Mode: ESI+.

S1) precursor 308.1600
70.0656 (46, C4H8N+), 72.0812 (42, C4H10N+), 84.0446 (12, C4H6NO+), 84.0812 (20, C5H10N+), 86.0967 (100, C5H12N+), 105.9532 (5), 110.0717 (8, C5H8N3+), 120.0811 (8, C8H10N+), 130.0863 (5, C6H12NO2+), 194.7946 (5), 195.0749 (27, C7H12N2NaO3+), 211.1060 (11, C8H16N2NaO3+ (C5H7NO lost)), 240.1714 (5, C12H22N3O2+ (CHNaO2 lost)), 308.1587 (66, C13H23N3NaO4+ (precursor))
What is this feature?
Best ion formula, uncertain: C13H23N3NaO4+. This scan alone may not settle the call. Eluted at 1.0 min.

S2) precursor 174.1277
60.0562 (14), 70.0656 (29, C4H8N+), 72.0813 (35, C4H10N+), 86.0966 (8, C5H12N+ (C7H4 lost)), 87.0555 (6), 88.0217 (5), 116.0708 (12), 118.0656 (8, C8H8N+ (C4H8 lost)), 128.1072 (6), 130.0976 (7), 132.0810 (21, C9H10N+ (C3H6 lost)), 146.0605 (24), 159.1048 (6, C11H13N+•), 174.1281 (100, C12H16N+ (precursor))
Identity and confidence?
C12H16N+; most likely C12H15N as [M+H]+. No structure assigned. Eluted at 1.1 min.
Structure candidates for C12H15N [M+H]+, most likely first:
  2,2,4-Trimethyl-1,2-dihydroquinoline, CC1=CC(C)(C)Nc2ccccc21 0.17
  other 0.83

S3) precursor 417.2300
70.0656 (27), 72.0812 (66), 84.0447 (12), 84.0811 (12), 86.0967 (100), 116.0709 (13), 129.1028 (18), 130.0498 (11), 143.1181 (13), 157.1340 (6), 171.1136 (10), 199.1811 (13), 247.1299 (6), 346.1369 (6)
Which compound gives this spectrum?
Low-mass fragments fit 157.1340 C8H17N2O+, 143.1181 C7H15N2O+, 130.0498 C5H8NO3+, 129.1028 C6H13N2O+, 116.0709 C5H10NO2+, 86.0967 C5H12N+, 84.0811 C5H10N+, 84.0447 C4H6NO+, 72.0812 C4H10N+, 70.0656 C4H8N+. Possible markers: 86.0967 (leucine or isoleucine immonium), 70.0656 (proline immonium). Tentative formulas, best first: C23H34N2O3P+ 0.44. Eluted at 1.1 min.

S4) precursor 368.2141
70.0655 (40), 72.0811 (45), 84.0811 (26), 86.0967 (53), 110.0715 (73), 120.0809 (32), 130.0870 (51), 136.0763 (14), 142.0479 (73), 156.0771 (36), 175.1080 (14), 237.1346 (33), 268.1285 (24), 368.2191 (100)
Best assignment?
Low-mass fragments fit 156.0771 C6H10N3O2+, 136.0763 C8H10NO+, 130.0870 C6H12NO2+, 120.0809 C8H10N+, 110.0715 C5H8N3+, 86.0967 C5H12N+, 84.0811 C5H10N+, 72.0811 C4H10N+, 70.0655 C4H8N+. Possible markers: 136.0763 (tyrosine immonium), 120.0809 (phenylalanine immonium), 110.0715 (histidine immonium). Eluted at 1.1 min.

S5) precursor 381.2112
70.0656 (10, C4H8N+), 72.0813 (38, C4H10N+), 74.0605 (24, C3H8NO+), 84.0811 (10, C5H10N+), 86.0967 (46, C5H12N+), 110.0715 (30, C5H8N3+), 120.0810 (61, C8H10N+), 156.0772 (20, C6H10N3O2+), 166.0867 (32, C9H12NO2+), 171.0776 (31), 189.0877 (37, C7H13N2O4+), 217.0831 (21), 282.1439 (36, C11H21N3NaO4+ (C5H9NO lost)), 381.2121 (100, C16H30N4NaO5+ (precursor))
Best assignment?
[M+Na]+ of C16H30N4O5; a weak lead is Gln-Val-Leu, CC(C)CC(NC(=O)C(NC(=O)C(N)CCC(N)=O)C(C)C)C(=O)O or something close to it. Another ion of the same compound would help confirm this. Eluted at 1.1 min.

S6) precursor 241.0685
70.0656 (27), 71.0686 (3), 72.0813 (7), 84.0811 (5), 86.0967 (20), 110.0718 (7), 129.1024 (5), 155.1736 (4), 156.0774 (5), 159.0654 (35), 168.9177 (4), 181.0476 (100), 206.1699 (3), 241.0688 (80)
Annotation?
Neutral losses: C2H4O2 to 181.0476. Low-mass fragments fit 70.0656 C4H8N+. Possible markers: 70.0656 (proline immonium). Eluted at 1.1 min.

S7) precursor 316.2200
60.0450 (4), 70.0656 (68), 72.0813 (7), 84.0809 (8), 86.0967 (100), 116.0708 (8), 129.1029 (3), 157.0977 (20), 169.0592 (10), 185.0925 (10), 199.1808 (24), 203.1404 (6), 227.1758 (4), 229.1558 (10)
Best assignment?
Low-mass fragments fit 116.0708 C5H10NO2+, 86.0967 C5H12N+, 84.0809 C5H10N+, 72.0813 C4H10N+, 70.0656 C4H8N+. Possible markers: 86.0967 (leucine or isoleucine immonium), 70.0656 (proline immonium). Eluted at 1.1 min.

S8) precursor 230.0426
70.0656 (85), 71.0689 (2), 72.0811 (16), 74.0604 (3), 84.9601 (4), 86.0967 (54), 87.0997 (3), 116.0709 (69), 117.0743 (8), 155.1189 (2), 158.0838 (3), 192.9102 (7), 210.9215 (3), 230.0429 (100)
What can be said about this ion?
Best ion formula, uncertain: C10H9NNaO4+. Another ion of the same compound would help confirm this. Eluted at 1.2 min.

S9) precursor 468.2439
70.0656 (25, C4H8N+), 72.0813 (29, C4H10N+), 74.0606 (25, C3H8NO+), 86.0968 (39, C5H12N+), 110.0715 (38, C5H8N3+), 120.0809 (100, C8H10N+), 136.0760 (37, C8H10NO+), 141.0666 (27, C6H9N2O2+), 152.0576 (11, C5H6N5O+), 159.0774 (13), 166.0868 (25, C9H12NO2+), 187.0719 (26, C7H11N2O4+), 219.1499 (24, C13H19N2O+), 468.2436 (69, C19H35N5NaO7+ (precursor))
Best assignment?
C19H35N5NaO7+; most likely C19H35N5O7 as [M+Na]+. No structure assigned. Another ion of the same compound would help confirm this. Eluted at 1.2 min.

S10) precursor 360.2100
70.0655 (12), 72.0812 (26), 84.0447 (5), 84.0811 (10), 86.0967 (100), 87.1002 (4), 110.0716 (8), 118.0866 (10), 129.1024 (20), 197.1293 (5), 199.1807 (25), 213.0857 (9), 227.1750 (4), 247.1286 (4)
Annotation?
Low-mass fragments fit 129.1024 C6H13N2O+, 118.0866 C5H12NO2+, 110.0716 C5H8N3+, 86.0967 C5H12N+, 84.0811 C5H10N+, 72.0812 C4H10N+, 70.0655 C4H8N+. Possible markers: 86.0967 (leucine or isoleucine immonium). Eluted at 1.2 min.

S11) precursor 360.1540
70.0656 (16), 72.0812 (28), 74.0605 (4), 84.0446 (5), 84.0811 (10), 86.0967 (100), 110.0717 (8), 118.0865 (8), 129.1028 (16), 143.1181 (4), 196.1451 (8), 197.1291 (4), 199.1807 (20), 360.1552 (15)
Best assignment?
Low-mass fragments fit 129.1028 C6H13N2O+, 118.0865 C5H12NO2+, 86.0967 C5H12N+, 84.0811 C5H10N+, 72.0812 C4H10N+, 70.0656 C4H8N+. Possible markers: 86.0967 (leucine or isoleucine immonium), 70.0656 (proline immonium). Eluted at 1.2 min.

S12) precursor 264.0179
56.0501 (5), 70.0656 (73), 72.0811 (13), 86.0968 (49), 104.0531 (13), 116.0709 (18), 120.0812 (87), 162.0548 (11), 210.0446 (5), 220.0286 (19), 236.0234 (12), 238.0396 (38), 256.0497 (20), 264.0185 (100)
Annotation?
Neutral losses: CO to 236.0234, CO2 to 220.0286. Low-mass fragments fit 70.0656 C4H8N+, 56.0501 C3H6N+. Possible markers: 70.0656 (proline immonium). Eluted at 1.2 min.

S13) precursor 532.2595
70.0657 (25, C4H8N+), 72.0813 (30, C4H10N+), 86.0967 (100, C5H12N+), 102.0551 (17, C4H8NO2+), 130.0503 (5, C5H8NO3+), 136.0761 (18, C8H10NO+), 147.0768 (17, C5H11N2O3+), 155.0821 (10, C7H11N2O2+), 173.0924 (27, C7H13N2O3+), 187.1074 (6, C8H15N2O3+), 201.0874 (52, C8H13N2O4+), 215.1388 (6, C10H19N2O3+), 243.1346 (13, C11H19N2O4+), 296.1990 (5)
Identity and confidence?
Best ion formula, uncertain: C22H38N5O10+. Eluted at 1.2 min.

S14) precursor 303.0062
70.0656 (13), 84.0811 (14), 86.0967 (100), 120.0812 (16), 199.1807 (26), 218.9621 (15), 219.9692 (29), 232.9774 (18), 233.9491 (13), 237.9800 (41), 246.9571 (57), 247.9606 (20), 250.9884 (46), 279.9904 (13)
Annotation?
Reads as inorganic or metal-containing ion. Eluted at 1.2 min.

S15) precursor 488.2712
70.0656 (27, C4H8N+), 72.0812 (85, C4H10N+), 84.0447 (21, C4H6NO+), 86.0967 (100, C5H12N+), 129.1029 (21, C6H13N2O+), 147.0766 (34, C5H11N2O3+), 148.0607 (18, C5H10NO4+), 196.1451 (19, C10H18N3O+), 197.1288 (20, C10H17N2O2+), 201.1245 (20, C9H17N2O3+), 215.1395 (20, C10H19N2O3+), 229.1187 (25, C10H17N2O4+), 242.1511 (18, C11H20N3O3+), 260.1607 (20, C11H22N3O4+)
What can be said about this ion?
Best ion formula, uncertain: C21H38N5O8+. Eluted at 1.2 min.

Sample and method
Species: Mus musculus
Instrument: Q Exactive
Extract: methanol-water (1:1)
Method: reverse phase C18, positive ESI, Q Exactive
Material: colon
Project: ABX 3D Mouse Plates 1-16
Tags: 3DMouse
